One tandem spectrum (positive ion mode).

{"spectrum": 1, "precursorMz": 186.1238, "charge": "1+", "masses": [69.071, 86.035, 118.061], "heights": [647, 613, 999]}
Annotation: Small ions: 69.071 C5H9+. It comes off at 1.6 min.

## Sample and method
Sample origin: Euphorbiaceae
Mass spectrometer: Q-Exactive Plus
Preparation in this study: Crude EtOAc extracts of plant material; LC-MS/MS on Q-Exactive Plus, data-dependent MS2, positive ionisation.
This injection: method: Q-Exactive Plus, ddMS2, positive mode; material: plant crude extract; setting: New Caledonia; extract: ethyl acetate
Title: New Caledonian Euphorbiaceae part2
MassIVE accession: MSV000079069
